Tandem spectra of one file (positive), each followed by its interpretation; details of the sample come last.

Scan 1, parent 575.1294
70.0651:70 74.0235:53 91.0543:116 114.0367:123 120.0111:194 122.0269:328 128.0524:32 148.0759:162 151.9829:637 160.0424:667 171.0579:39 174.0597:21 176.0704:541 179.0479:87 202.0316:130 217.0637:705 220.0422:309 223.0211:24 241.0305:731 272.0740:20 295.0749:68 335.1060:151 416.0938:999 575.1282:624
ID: Likely CC1(C)SC(C(NC(=O)Cc2ccccc2)C(=O)NC(CSSCC(N)C(=O)O)C(=O)O)NC1C(=O)O or a close isomer (C22H30N4O8S3, [M+H]+). Likely class: Carboxylic acids and derivatives. Retention 272 s.
Peak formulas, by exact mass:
m/z 575.1282 C22H31N4O8S3+ precursor
m/z 416.0938 C16H22N3O6S2+
m/z 220.0422 C11H10NO2S+
m/z 176.0704 C10H10NO2+
m/z 160.0424 C6H10NO2S+
m/z 148.0759 C9H10NO+
m/z 122.0269 C3H8NO2S+
m/z 120.0111 C3H6NO2S+
m/z 114.0367 C5H8NS+
m/z 91.0543 C7H7+
m/z 74.0235 C2H4NO2+
m/z 70.0651 C4H8N+
Chance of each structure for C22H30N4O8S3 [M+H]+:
CC1(C)SC(C(NC(=O)Cc2ccccc2)C(=O)NC(CSSCC(N)C(=O)O)C(=O)O)NC1C(=O)O 78%
not listed 22%

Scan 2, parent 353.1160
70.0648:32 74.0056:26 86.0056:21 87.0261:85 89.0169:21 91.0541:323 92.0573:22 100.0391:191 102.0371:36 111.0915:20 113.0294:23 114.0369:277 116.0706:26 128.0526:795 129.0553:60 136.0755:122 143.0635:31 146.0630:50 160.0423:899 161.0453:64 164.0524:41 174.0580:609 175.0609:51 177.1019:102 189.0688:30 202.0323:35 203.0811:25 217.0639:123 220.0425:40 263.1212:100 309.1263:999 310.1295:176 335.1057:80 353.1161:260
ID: Likely Benzylpenicilloic acid, CC1(C)SC(C(NC(=O)Cc2ccccc2)C(=O)O)NC1C(=O)O (C16H20N2O5S, [M+H]+). Likely class: Carboxylic acids and derivatives. Retention 275 s.
Peak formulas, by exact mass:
m/z 353.1161 C16H21N2O5S+ precursor
m/z 335.1057 C16H19N2O4S+ (loss of H2O)
m/z 309.1263 C15H21N2O3S+ (loss of CO2)
m/z 263.1212 C14H19N2OS+ (loss of C2H2O4)
m/z 217.0639 C8H13N2O3S+
m/z 177.1019 C10H13N2O+
m/z 174.0580 C7H12NO2S+
m/z 164.0524 C9H10NS+
m/z 160.0423 C6H10NO2S+ (*C1NC(C(=O)O)C(C)(C)S1)
m/z 146.0630 C6H12NOS+
m/z 136.0755 C8H10NO+ (*NC(=O)Cc1ccccc1)
m/z 128.0526 C6H10NS+
m/z 114.0369 C5H8NS+
m/z 100.0391 C4H6NO2+
m/z 91.0541 C7H7+ benzyl/tropylium
m/z 87.0261 C4H7S+
Chance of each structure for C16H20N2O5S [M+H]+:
Benzylpenicilloic acid, CC1(C)SC(C(NC(=O)Cc2ccccc2)C(=O)O)NC1C(=O)O 70%
CC1(C)C(C(=O)O)N2C(=O)C(NC(=O)Cc3ccccc3)C2[SH]1O 7%
not listed 23%

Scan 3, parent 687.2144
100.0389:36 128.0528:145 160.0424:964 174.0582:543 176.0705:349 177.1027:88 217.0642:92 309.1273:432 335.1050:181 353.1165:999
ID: Tentatively CC1(C)SC(C(NC(=O)Cc2ccccc2)C(=O)N2C(C(NC(=O)Cc3ccccc3)C(=O)O)SC(C)(C)C2C(=O)O)NC1C(=O)O or a related isomer (C32H38N4O9S2, [M+H]+). Retention 289 s.
Peak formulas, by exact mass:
m/z 177.1027 C10H13N2O+
m/z 176.0705 C10H10NO2+
m/z 174.0582 C7H12NO2S+
m/z 160.0424 C6H10NO2S+
m/z 128.0528 C6H10NS+
Chance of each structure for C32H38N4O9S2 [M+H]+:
CC1(C)SC(C(NC(=O)Cc2ccccc2)C(=O)N2C(C(NC(=O)Cc3ccccc3)C(=O)O)SC(C)(C)C2C(=O)O)NC1C(=O)O 41%
not listed 59%

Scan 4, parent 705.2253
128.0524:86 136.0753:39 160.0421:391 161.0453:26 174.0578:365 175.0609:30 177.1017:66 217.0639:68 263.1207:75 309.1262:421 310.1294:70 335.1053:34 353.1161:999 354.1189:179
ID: Ion formula probably C32H41N4O10S2+. Retention 297 s.
Peak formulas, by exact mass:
m/z 263.1207 C14H19N2OS+
m/z 177.1017 C10H13N2O+
m/z 174.0578 C7H12NO2S+
m/z 160.0421 C6H10NO2S+
m/z 128.0524 C6H10NS+

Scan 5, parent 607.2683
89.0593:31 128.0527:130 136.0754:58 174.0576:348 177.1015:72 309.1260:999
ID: Fragments with one fitting formula: 136.0754 C8H10NO+. Tentative formulas, best first: C30H43N2O9S+ (score 0.09, explains 100%). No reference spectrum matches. Retention 297 s.

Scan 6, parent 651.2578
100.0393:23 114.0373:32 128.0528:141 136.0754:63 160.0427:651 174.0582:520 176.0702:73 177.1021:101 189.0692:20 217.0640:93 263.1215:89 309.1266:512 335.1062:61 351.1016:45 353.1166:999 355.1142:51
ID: Fragments with one fitting formula: 136.0754 C8H10NO+. Tentative formulas, best first: C31H43N2O11S+ (score 0.28, explains 98%). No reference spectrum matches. Retention 302 s.

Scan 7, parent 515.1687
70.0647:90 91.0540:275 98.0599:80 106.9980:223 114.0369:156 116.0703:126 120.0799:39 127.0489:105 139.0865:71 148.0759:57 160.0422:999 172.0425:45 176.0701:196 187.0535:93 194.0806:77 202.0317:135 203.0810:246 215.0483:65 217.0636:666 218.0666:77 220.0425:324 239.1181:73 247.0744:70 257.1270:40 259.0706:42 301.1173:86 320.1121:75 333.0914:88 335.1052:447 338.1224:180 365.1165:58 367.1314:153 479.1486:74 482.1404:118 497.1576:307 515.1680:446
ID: Ion formula probably C22H31N2O10S+. Retention 304 s.
Peak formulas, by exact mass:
m/z 515.1680 C22H31N2O10S+ precursor
m/z 497.1576 C22H29N2O9S+ (loss of H2O)
m/z 479.1486 C22H27N2O8S+ (loss of 2 H2O)
m/z 367.1314 C17H23N2O5S+
m/z 338.1224 C16H20NO7+
m/z 335.1052 C16H19N2O4S+
m/z 333.0914 C12H17N2O9+
m/z 320.1121 C16H18NO6+
m/z 301.1173 C16H17N2O4+
m/z 259.0706 C13H11N2O4+
m/z 257.1270 C15H17N2O2+
m/z 220.0425 C11H10NO2S+
m/z 203.0810 C11H11N2O2+
m/z 202.0317 C11H8NOS+
m/z 194.0806 C10H12NO3+
m/z 176.0701 C10H10NO2+
m/z 172.0425 C7H10NO2S+
m/z 160.0422 C6H10NO2S+
m/z 148.0759 C9H10NO+
m/z 139.0865 C7H11N2O+
m/z 116.0703 C5H10NO2+
m/z 114.0369 C5H8NS+
m/z 106.9980 C2H3O5+
m/z 98.0599 C5H8NO+
m/z 91.0540 C7H7+
m/z 70.0647 C4H8N+

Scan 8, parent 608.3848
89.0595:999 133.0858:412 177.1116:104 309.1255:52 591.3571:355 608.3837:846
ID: Likely HO-PEG13-OH, OCCOCCOCCOCCOCCOCCOCCOCCOCCOCCOCCOCCOCCO (C26H54O14, [M+NH4]+). Likely class: Organooxygen compounds. Retention 310 s.
Peak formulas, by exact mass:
m/z 608.3837 C26H58NO14+ precursor
m/z 591.3571 C26H55O14+ (loss of NH3)
m/z 177.1116 C8H17O4+ (*CCOCCOCCOCCO)
m/z 133.0858 C6H13O3+ (*CCOCCOCCO)
m/z 89.0595 C4H9O2+ (*CCOCCO)
Chance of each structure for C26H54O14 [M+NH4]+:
HO-PEG13-OH, OCCOCCOCCOCCOCCOCCOCCOCCOCCOCCOCCOCCOCCO 75%
not listed 25%

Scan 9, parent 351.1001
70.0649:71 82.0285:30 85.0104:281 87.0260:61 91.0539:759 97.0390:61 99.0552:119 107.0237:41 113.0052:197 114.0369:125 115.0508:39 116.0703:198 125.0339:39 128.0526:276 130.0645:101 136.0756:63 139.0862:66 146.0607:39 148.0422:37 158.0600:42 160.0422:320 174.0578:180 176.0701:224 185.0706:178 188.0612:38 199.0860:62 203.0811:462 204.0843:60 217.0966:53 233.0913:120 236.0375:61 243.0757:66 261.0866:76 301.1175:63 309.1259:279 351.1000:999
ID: C16H19N2O5S+; most likely C16H18N2O5S as [M+H]+. No structure assigned. Retention 311 s.
Peak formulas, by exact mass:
m/z 351.1000 C16H19N2O5S+ precursor
m/z 301.1175 C16H17N2O4+ (loss of H2OS)
m/z 261.0866 C13H13N2O4+ (loss of C3H6OS)
m/z 243.0757 C13H11N2O3+
m/z 236.0375 C11H10NO3S+
m/z 233.0913 C12H13N2O3+
m/z 217.0966 C12H13N2O2+
m/z 203.0811 C11H11N2O2+
m/z 199.0860 C12H11N2O+
m/z 185.0706 C11H9N2O+
m/z 176.0701 C10H10NO2+
m/z 174.0578 C7H12NO2S+
m/z 160.0422 C6H10NO2S+
m/z 158.0600 C10H8NO+
m/z 148.0422 C5H10NO2S+
m/z 139.0862 C7H11N2O+
m/z 136.0756 C8H10NO+
m/z 130.0645 C9H8N+
m/z 128.0526 C6H10NS+
m/z 125.0339 C5H5N2O2+
m/z 116.0703 C5H10NO2+
m/z 115.0508 C4H7N2O2+
m/z 114.0369 C5H8NS+
m/z 113.0052 C5H5OS+
m/z 107.0237 C5H3N2O+
m/z 99.0552 C4H7N2O+
m/z 97.0390 C4H5N2O+
m/z 91.0539 C7H7+
m/z 87.0260 C4H7S+
m/z 85.0104 C4H5S+
m/z 70.0649 C4H8N+
Chance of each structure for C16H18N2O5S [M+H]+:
CC1(C)C(C(=O)O)N2C(=O)C(NC(=O)Cc3ccccc3)C2S1=O 11%
Penicillin X, CC1(C)SC2C(NC(=O)Cc3ccc(O)cc3)C(=O)N2C1C(=O)O 5%
not listed 84%

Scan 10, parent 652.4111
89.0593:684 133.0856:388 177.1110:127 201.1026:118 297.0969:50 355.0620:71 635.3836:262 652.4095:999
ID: Tentatively HO-PEG14-OH, OCCOCCOCCOCCOCCOCCOCCOCCOCCOCCOCCOCCOCCOCCO (C28H58O15, [M+NH4]+). Retention 320 s.
Peak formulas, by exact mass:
m/z 652.4095 C28H62NO15+ precursor
m/z 635.3836 C28H59O15+ (loss of NH3)
m/z 297.0969 C14H17O7+
m/z 177.1110 C8H17O4+
m/z 133.0856 C6H13O3+
m/z 89.0593 C4H9O2+
Chance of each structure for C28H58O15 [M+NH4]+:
HO-PEG14-OH, OCCOCCOCCOCCOCCOCCOCCOCCOCCOCCOCCOCCOCCOCCO 61%
not listed 39%

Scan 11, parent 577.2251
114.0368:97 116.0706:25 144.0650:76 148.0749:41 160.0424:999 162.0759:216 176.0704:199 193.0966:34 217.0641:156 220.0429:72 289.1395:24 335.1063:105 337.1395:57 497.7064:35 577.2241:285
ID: Fragments with one fitting formula: 162.0759 C6H12NO4+, 144.0650 C6H10NO3+. Formula: undetermined. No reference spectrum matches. Retention 337 s.

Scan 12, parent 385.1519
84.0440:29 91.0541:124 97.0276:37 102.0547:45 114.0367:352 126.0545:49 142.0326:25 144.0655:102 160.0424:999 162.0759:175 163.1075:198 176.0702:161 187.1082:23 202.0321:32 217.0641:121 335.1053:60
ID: Fragments with one fitting formula: 163.1075 C6H15N2O3+, 162.0759 C6H12NO4+, 144.0655 C6H10NO3+, 91.0541 C7H7+. Formula: undetermined. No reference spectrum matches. Retention 338 s.

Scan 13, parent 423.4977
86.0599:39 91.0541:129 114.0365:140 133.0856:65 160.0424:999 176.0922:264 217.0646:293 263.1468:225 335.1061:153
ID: Fragments with one fitting formula: 133.0856 C6H13O3+, 91.0541 C7H7+. Formula: undetermined. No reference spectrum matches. Retention 341 s.

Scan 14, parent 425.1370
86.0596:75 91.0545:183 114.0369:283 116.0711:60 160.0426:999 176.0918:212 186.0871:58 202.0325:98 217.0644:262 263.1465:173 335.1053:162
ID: Tentatively Furbucillin, CC(C)CC(OC(=O)c1ccco1)C(=O)NC1C(=O)N2C1SC(C)(C)C2C(=O)O or a related isomer (C19H24N2O7S, [M+H]+). A better scan would help confirm this. Retention 342 s.
Peak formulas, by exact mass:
m/z 335.1053 C16H19N2O4S+ (loss of C3H6O3)
m/z 263.1465 C16H23OS+
m/z 202.0325 C11H8NOS+
m/z 176.0918 C7H14NO4+
m/z 160.0426 C6H10NO2S+
m/z 116.0711 C5H10NO2+
m/z 114.0369 C5H8NS+
m/z 91.0545 C7H7+
m/z 86.0596 C4H8NO+
Chance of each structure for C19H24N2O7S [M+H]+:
Furbucillin, CC(C)CC(OC(=O)c1ccco1)C(=O)NC1C(=O)N2C1SC(C)(C)C2C(=O)O 64%
not listed 36%

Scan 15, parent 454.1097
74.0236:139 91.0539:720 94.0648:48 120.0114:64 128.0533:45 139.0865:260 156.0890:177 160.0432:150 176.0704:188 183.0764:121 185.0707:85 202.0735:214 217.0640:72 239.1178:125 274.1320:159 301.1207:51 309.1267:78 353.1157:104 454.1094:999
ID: Fragments with one fitting formula: 139.0865 C7H11N2O+, 94.0648 C6H8N+, 91.0539 C7H7+, 74.0236 C2H4NO2+. Tentative formulas, best first: C19H24N3O6S2+ (score 0.40, explains 94%). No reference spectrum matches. Retention 349 s.

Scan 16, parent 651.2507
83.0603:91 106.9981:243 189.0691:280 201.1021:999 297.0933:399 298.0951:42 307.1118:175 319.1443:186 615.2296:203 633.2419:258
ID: Losses from the precursor: 2 H2O to 615.2296. Tentative formulas, best first: C32H38F3N2O9+ (score 0.85, explains 100%); C30H43N4O8S2+ (score 0.13, explains 100%). Top candidate: [M+H]+ of C32H37F3N2O9. If C32H38F3N2O9+: assigned ions: 633.2419 C32H36F3N2O8+, 615.2296 C32H34F3N2O7+, 189.0691 C15H9+, 106.9981 C2H3O5+, 83.0603 C4H7N2+. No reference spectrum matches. Retention 355 s.

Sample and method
Organism or sample type: Mus musculus
Acquired on: impact II
Preparation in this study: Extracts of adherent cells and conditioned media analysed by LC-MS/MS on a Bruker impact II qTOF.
Strain: RAW264.7
Material: conditioned medium
Dose: MOI 20
Time: 3 h post exposure
Treatment: exposed to B. thailandensis
Study: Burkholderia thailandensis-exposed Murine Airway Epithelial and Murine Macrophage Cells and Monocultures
